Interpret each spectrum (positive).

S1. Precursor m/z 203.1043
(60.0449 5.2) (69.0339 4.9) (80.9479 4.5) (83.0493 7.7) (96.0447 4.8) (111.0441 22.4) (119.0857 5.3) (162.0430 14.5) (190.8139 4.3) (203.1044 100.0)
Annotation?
The ion is C11H16NaO2+. This ion alone may not settle the call. Eluted at 190 s.

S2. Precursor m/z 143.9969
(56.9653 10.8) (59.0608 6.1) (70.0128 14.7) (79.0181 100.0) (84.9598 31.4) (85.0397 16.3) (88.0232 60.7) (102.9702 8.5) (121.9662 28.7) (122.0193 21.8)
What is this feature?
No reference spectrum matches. No confident formula. Low-mass fragments fit 79.0181 C5H3O+. Eluted at 191 s.

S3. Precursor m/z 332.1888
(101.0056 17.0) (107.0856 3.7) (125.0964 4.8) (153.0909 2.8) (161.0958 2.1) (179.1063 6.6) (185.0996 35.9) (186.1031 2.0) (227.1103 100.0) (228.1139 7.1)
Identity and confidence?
Best ion formula, uncertain: C16H30NO4S+. (p = 0.51). Eluted at 192 s.
Assigned peaks: 227.1103 C12H19O2S+ loss of C4H11NO2 | 185.0996 C10H17OS+ loss of C6H13NO3 | 179.1063 C11H15O2+ loss of C5H15NO2S | 125.0964 C8H13O+ | 101.0056 C4H5OS+

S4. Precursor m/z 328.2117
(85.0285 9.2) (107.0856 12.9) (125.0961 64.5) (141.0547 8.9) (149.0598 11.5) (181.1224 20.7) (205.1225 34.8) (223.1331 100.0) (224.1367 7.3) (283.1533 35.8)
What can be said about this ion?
C17H30NO5+; most likely C17H26O5 as [M+NH4]+. No structure assigned. (p = 0.86). Eluted at 194 s.
Assigned peaks: 283.1533 C15H23O5+ loss of C2H7N | 223.1331 C13H19O3+ loss of C4H11NO2 | 181.1224 C11H17O2+ loss of C6H13NO3 | 149.0598 C9H9O2+ loss of C8H21NO3 | 141.0547 C7H9O3+ loss of C10H21NO2 | 125.0961 C8H13O+ | 107.0856 C8H11+ | 85.0285 C4H5O2+

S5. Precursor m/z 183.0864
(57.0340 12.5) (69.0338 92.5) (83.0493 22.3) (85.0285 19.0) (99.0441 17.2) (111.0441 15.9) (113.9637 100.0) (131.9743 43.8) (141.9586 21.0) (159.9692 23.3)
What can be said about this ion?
The ion is C6H15O6+. (p = 1.00). Eluted at 195 s.
Assigned peaks: 111.0441 C6H7O2+ loss of H8O4 | 99.0441 C5H7O2+ loss of CH8O4 | 85.0285 C4H5O2+ loss of C2H10O4 | 83.0493 C5H7O+ loss of CH8O5 | 69.0338 C4H5O+ loss of C2H10O5 | 57.0340 C3H5O+ loss of C3H10O5

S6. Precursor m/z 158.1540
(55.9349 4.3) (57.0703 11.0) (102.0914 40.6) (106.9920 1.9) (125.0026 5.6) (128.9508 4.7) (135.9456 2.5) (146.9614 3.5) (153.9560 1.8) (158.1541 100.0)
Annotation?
C9H20NO+; most likely C9H19NO as [M+H]+. No structure assigned. (p = 0.89). Eluted at 196 s.
Assigned peaks: 158.1541 C9H20NO+ (precursor) | 102.0914 C5H12NO+ loss of C4H8 | 57.0703 C4H9+ loss of C5H11NO
Chance of each structure for C9H19NO [M+H]+: 0.06 3-methyl-N-(2-methylpropyl)butanamide, CC(C)CNC(=O)CC(C)C | 0.06 N-(2-methylpropyl)pentanamide, CCCCC(=O)NCC(C)C | 0.05 N,N-dibutylformamide, CCCCN(C=O)CCCC | 0.83 something else

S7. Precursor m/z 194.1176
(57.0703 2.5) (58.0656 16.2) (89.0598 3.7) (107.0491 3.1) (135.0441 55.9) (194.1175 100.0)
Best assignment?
C11H16NO2+; most likely C11H16NO2 as [M]+. No structure assigned. (p = 0.88). Eluted at 199 s.
Assigned peaks: 194.1175 C11H16NO2+ (precursor) | 135.0441 C8H7O2+ loss of C3H9N | 107.0491 C7H7O+ loss of C4H9NO | 58.0656 C3H8N+ loss of C8H8O2 | 57.0703 C4H9+ loss of C7H7NO2
Chance of each structure for C11H16NO2 [M]+: 0.57 (4-carboxyphenyl)methyl-trimethylazanium, C[N+](C)(C)Cc1ccc(C(=O)O)cc1 | 0.06 (3-carboxyphenyl)methyl-trimethylazanium, C[N+](C)(C)Cc1cccc(C(=O)O)c1 | 0.37 something else

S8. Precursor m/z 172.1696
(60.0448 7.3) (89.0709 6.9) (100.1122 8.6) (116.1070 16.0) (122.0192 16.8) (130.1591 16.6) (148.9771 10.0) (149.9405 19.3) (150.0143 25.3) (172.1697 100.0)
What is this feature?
C10H22NO+; most likely C10H21NO as [M+H]+. No structure assigned. Eluted at 202 s.

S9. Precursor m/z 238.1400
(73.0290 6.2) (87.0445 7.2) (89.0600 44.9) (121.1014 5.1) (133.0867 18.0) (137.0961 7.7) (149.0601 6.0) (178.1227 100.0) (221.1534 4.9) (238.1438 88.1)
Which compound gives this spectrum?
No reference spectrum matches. No confident formula. Low-mass fragments fit 133.0867 C6H13O3+, 89.0600 C4H9O2+, 87.0445 C4H7O2+, 73.0290 C3H5O2+. Possible markers: 133.0867 (polyethylene glycol unit), 89.0600 (polyethylene glycol unit). Eluted at 202 s.

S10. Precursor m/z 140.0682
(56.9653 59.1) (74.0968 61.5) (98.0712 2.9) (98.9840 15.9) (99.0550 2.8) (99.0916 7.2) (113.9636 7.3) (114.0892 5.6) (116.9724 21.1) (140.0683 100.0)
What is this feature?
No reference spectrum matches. No confident formula. Eluted at 203 s.

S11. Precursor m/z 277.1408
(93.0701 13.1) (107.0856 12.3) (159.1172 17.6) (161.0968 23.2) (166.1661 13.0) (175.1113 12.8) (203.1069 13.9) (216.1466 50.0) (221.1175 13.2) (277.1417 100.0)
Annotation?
Best ion formula, uncertain: C14H22NaO4+. This scan alone may not settle the call. Eluted at 204 s.

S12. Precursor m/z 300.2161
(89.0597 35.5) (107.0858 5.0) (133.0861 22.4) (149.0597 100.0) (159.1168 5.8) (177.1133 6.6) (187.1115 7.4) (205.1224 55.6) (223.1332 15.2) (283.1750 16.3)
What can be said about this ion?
C16H30NO4+; most likely C16H26O4 as [M+NH4]+. No structure assigned. This scan alone may not settle the call. (p = 0.71). Eluted at 204 s.
Assigned peaks: 223.1332 C13H19O3+ loss of C3H11NO | 205.1224 C13H17O2+ loss of C3H13NO2 | 187.1115 C13H15O+ loss of C3H15NO3 | 159.1168 C12H15+ loss of C4H15NO4 | 149.0597 C9H9O2+ loss of C7H21NO2 | 107.0858 C8H11+ loss of C8H19NO4

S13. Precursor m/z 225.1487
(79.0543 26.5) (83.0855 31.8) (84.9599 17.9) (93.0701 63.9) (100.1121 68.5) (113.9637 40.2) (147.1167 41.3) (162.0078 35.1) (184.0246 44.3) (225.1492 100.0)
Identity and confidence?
The ion is C13H21O3+. (p = 0.97). Eluted at 204 s.
Assigned peaks: 225.1492 C13H21O3+ (precursor) | 147.1167 C11H15+ loss of C2H6O3 | 93.0701 C7H9+ loss of C6H12O3 | 83.0855 C6H11+ loss of C7H10O3 | 79.0543 C6H7+ loss of C7H14O3

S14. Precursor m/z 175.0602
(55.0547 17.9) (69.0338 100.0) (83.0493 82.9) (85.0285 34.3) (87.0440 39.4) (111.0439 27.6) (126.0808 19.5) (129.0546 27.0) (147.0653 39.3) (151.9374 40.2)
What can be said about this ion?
C7H11O5+; most likely C7H10O5 as [M+H]+. No structure assigned. (p = 0.72). Eluted at 205 s.
Assigned peaks: 147.0653 C6H11O4+ loss of CO | 129.0546 C6H9O3+ loss of CH2O2 | 111.0439 C6H7O2+ loss of CH2O2 + H2O | 87.0440 C4H7O2+ loss of C3H4O3 | 85.0285 C4H5O2+ loss of C3H6O3 | 83.0493 C5H7O+ loss of C2H4O4 | 69.0338 C4H5O+ loss of C3H6O4 | 55.0547 C4H7+ loss of C3H4O5
Chance of each structure: 0.41 O=COC1COC2C(O)COC12 as [M+H]+ | 0.06 [2-(3,4-dihydroxyoxolan-2-yl)-2-hydroxyethyl] formate, O=COCC(O)C1OCC(O)C1O as [M+H-H2O]+ | 0.06 3,5,10,11-tetraoxatricyclo[6.2.1.02,6]undecan-7-ol, OC1C2COC(O2)C2OCOC12 as [M+H]+ | 0.47 something else

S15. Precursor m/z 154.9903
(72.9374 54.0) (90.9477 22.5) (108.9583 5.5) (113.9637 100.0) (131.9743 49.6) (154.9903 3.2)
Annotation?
Likely inorganic or metal-containing ion. (p = 0.80). Eluted at 205 s.

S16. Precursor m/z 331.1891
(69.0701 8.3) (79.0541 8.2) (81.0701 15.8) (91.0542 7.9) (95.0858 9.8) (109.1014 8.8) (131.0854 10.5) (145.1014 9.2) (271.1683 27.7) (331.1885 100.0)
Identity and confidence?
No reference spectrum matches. Tentative formulas, best first: C20H27O4+ (score 0.24, explains 86%). Losses from the precursor: C2H4O2 to 271.1683. Low-mass fragments fit 145.1014 C11H13+, 131.0854 C10H11+, 109.1014 C8H13+, 95.0858 C7H11+, 91.0542 C7H7+, 81.0701 C6H9+, 79.0541 C6H7+, 69.0701 C5H9+. Possible markers: 91.0542 (benzyl or tropylium). Eluted at 206 s.

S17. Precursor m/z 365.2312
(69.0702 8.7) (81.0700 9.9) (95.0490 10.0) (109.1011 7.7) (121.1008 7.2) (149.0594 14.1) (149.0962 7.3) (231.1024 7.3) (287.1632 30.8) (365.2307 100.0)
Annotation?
Best ion formula, uncertain: C21H33O5+. (p = 0.79). Eluted at 206 s.
Assigned peaks: 365.2307 C21H33O5+ (precursor) | 287.1632 C18H23O3+ loss of C3H10O2 | 149.0962 C10H13O+ | 149.0594 C9H9O2+ | 121.1008 C9H13+ | 109.1011 C8H13+ | 95.0490 C6H7O+ | 81.0700 C6H9+ | 69.0702 C5H9+

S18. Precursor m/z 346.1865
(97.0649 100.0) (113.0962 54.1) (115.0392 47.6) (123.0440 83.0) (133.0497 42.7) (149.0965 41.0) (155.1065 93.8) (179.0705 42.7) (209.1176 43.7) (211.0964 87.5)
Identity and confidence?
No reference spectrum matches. Tentative formulas, best first: C16H28NO7+ (score 0.82, explains 95%). If right, neutral C16H24O7, [M+NH4]+. Assuming C16H28NO7+: peaks explained: 211.0964 C11H15O4+, 209.1176 C12H17O3+, 179.0705 C10H11O3+, 155.1065 C9H15O2+, 149.0965 C10H13O+, 133.0497 C5H9O4+, 123.0440 C7H7O2+, 115.0392 C5H7O3+, 113.0962 C7H13O+, 97.0649 C6H9O+. Eluted at 208 s.

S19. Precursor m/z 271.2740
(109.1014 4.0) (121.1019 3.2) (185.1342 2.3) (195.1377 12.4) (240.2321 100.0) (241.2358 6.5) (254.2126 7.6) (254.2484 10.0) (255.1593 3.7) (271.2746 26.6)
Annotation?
C16H35N2O+; most likely C16H34N2O as [M+H]+. No structure assigned. (p = 0.96). Eluted at 209 s.
Assigned peaks: 271.2746 C16H35N2O+ (precursor) | 254.2484 C16H32NO+ loss of NH3 | 240.2321 C15H30NO+ loss of CH5N | 109.1014 C8H13+ loss of C8H22N2O
Chance of each structure for C16H34N2O [M+H]+: 0.16 N-[3-(methylamino)propyl]dodecanamide, CCCCCCCCCCCC(=O)NCCCNC | 0.08 N-(3-aminopropyl)-N-methyldodecanamide, CCCCCCCCCCCC(=O)N(C)CCCN | 0.76 something else

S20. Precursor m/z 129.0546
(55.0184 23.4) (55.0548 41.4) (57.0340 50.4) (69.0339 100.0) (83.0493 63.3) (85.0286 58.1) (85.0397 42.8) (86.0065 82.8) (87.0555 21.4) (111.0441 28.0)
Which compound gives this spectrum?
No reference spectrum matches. No confident formula. Losses from the precursor: H2O to 111.0441, CH2O2 to 83.0493, C2H4O2 to 69.0339, C2H2O3 to 55.0548. Low-mass fragments fit 87.0555 C3H7N2O+, 85.0397 C3H5N2O+, 85.0286 C4H5O2+, 83.0493 C5H7O+, 69.0339 C4H5O+, 57.0340 C3H5O+, 55.0548 C4H7+, 55.0184 C3H3O+. Eluted at 213 s.

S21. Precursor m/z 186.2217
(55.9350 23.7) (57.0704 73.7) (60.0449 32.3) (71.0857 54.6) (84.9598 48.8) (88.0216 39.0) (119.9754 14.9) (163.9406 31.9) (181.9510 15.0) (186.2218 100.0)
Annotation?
The ion is C12H28N+. This scan alone may not settle the call. Much of the strong signal is not assigned to this ion. Eluted at 213 s.

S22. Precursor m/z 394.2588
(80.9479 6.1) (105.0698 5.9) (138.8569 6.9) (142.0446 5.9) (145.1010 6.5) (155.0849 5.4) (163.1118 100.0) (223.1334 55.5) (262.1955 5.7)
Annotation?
Best ion formula, uncertain: C22H36NO5+. (p = 0.88). Eluted at 214 s.
Assigned peaks: 223.1334 C13H19O3+ loss of C9H17NO2 | 163.1118 C11H15O+ | 155.0849 C12H11+ | 145.1010 C11H13+ | 105.0698 C8H9+
Chance of each structure for C22H35NO5 [M+H]+: 0.12 CCCC(=O)CC(C)(C)c1c(C)cc(C)cc1OC(=O)OCCOCCNC | 0.88 something else

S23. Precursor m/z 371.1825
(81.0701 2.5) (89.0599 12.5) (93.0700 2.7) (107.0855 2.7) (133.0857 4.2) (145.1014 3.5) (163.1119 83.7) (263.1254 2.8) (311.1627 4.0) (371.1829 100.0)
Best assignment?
Best ion formula, uncertain: C20H28NaO5+. (p = 0.80). Eluted at 215 s.
Assigned peaks: 371.1829 C20H28NaO5+ (precursor) | 311.1627 C18H24NaO3+ loss of C2H4O2 | 163.1119 C11H15O+ | 145.1014 C11H13+

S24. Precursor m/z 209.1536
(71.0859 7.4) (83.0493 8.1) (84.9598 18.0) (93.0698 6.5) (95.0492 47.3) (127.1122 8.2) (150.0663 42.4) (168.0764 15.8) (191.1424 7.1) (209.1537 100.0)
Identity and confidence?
Best ion formula, uncertain: C13H21O2+. This scan alone may not settle the call. (p = 0.76). Eluted at 215 s.
Assigned peaks: 209.1537 C13H21O2+ (precursor) | 191.1424 C13H19O+ loss of H2O | 127.1122 C8H15O+ loss of C5H6O | 95.0492 C6H7O+ loss of C7H14O | 93.0698 C7H9+ loss of C6H12O2 | 83.0493 C5H7O+ loss of C8H14O | 71.0859 C5H11+ loss of C8H10O2

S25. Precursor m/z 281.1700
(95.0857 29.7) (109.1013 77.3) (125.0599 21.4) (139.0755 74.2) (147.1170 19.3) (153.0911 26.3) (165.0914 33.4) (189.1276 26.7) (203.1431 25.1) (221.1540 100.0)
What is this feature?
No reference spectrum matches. No confident formula. Low-mass fragments fit 147.1170 C11H15+, 109.1013 C8H13+, 95.0857 C7H11+. Eluted at 215 s.

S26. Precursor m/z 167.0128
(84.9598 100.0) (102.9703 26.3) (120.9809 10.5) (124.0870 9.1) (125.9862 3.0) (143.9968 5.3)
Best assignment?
Likely calcium adduct ion: CaC5H7N2O2+. (p = 0.86). Eluted at 217 s.

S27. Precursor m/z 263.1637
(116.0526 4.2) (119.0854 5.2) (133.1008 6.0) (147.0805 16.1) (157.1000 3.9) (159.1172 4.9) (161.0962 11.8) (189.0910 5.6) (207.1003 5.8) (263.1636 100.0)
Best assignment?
C16H23O3+; most likely C16H22O3 as [M+H]+. No structure assigned. (p = 0.79). Eluted at 217 s.
Assigned peaks: 263.1636 C16H23O3+ (precursor) | 189.0910 C12H13O2+ loss of C4H10O | 161.0962 C11H13O+ loss of C5H10O2 | 159.1172 C12H15+ loss of C4H8O3 | 147.0805 C10H11O+ loss of C6H12O2 | 133.1008 C10H13+ loss of C6H10O3 | 119.0854 C9H11+ loss of C7H12O3

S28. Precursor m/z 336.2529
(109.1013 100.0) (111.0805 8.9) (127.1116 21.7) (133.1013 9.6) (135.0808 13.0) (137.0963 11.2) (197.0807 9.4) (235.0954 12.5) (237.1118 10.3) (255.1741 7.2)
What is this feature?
Best ion formula, uncertain: C20H34NO3+. (p = 0.88). Eluted at 218 s.
Assigned peaks: 255.1741 C18H23O+ loss of C2H11NO2 | 137.0963 C9H13O+ loss of C11H21NO2 | 135.0808 C9H11O+ | 133.1013 C10H13+ | 127.1116 C8H15O+ | 111.0805 C7H11O+ | 109.1013 C8H13+

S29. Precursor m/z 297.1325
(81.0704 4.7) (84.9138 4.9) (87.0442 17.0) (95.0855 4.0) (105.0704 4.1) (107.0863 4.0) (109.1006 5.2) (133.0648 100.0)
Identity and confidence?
C15H21O6+; most likely C15H20O6 as [M+H]+. No structure assigned. (p = 0.89). Eluted at 221 s.
Assigned peaks: 133.0648 C9H9O+ loss of C6H12O5 | 109.1006 C8H13+ loss of C7H8O6 | 107.0863 C8H11+ loss of C7H10O6 | 105.0704 C8H9+ loss of C7H12O6 | 95.0855 C7H11+ | 87.0442 C4H7O2+ | 81.0704 C6H9+

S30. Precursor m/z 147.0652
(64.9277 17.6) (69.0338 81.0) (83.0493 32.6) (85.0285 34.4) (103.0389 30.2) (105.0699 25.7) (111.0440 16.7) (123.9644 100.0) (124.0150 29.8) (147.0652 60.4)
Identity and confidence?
The ion is C6H11O4+. (p = 1.00). Eluted at 222 s.
Assigned peaks: 147.0652 C6H11O4+ (precursor) | 111.0440 C6H7O2+ loss of 2 H2O | 103.0389 C4H7O3+ loss of C2H4O | 85.0285 C4H5O2+ loss of C2H6O2 | 83.0493 C5H7O+ loss of CH2O2 + H2O | 69.0338 C4H5O+ loss of C2H6O3
Chance of each structure: 0.21 Isosorbide, OC1COC2C(O)COC12 as [M+H]+ | 0.08 1,5-anhydro-glucitol, OCC1OCC(O)C(O)C1O as [M+H-H2O]+ | 0.07 Arabino-2-deoxyhexose, OCC1OC(O)CC(O)C1O as [M+H-H2O]+ | 0.05 2-[(1R)-1,2-dihydroxyethyl]oxolane-3,4-diol, OCC(O)C1OCC(O)C1O as [M+H-H2O]+ | 0.03 5-[(1R)-1,2-dihydroxyethyl]oxolane-2,4-diol, OCC(O)C1OC(O)CC1O as [M+H-H2O]+ | 0.56 something else

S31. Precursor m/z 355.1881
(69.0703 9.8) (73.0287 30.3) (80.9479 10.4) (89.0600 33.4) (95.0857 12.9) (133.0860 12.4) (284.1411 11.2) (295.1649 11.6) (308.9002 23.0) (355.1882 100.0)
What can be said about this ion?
Best ion formula, uncertain: C20H28NaO4+. (p = 0.80). Eluted at 225 s.
Assigned peaks: 355.1882 C20H28NaO4+ (precursor) | 95.0857 C7H11+ | 73.0287 C3H5O2+ | 69.0703 C5H9+

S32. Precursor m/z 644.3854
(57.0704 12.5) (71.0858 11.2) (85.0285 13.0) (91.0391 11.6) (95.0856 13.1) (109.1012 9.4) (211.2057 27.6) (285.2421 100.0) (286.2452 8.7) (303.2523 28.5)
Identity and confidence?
Best ion formula, uncertain: C29H58NO14+. Eluted at 229 s.
Assigned peaks: 303.2523 C17H35O4+ | 285.2421 C17H33O3+ | 211.2057 C14H27O+ | 109.1012 C8H13+ | 95.0856 C7H11+ | 91.0391 C3H7O3+ | 85.0285 C4H5O2+ | 71.0858 C5H11+ | 57.0704 C4H9+

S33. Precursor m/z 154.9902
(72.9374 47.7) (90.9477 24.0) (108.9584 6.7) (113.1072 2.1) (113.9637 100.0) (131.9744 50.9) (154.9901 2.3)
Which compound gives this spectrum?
Likely inorganic or metal-containing ion. (p = 0.80). Eluted at 230 s.

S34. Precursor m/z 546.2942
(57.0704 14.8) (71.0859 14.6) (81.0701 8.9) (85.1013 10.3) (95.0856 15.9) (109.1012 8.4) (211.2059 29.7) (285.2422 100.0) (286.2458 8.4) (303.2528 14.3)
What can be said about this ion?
A weak lead: SQMG 14:0, C23H44O11S, [M+NH4]+. (p = 0.66). Eluted at 233 s.
Assigned peaks: 303.2528 C17H35O4+ | 285.2422 C17H33O3+ | 211.2059 C14H27O+ | 109.1012 C8H13+ | 95.0856 C7H11+ | 85.1013 C6H13+ | 81.0701 C6H9+ | 71.0859 C5H11+ | 57.0704 C4H9+

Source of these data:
Source given for the study: environmental samples
MS platform: Q Exactive
Preparation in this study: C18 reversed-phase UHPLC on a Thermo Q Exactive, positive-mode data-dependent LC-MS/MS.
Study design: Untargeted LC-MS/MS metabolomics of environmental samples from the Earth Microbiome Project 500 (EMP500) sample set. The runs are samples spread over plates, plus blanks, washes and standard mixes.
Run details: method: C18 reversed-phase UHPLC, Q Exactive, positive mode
Study: EMP 500 Metabolomics
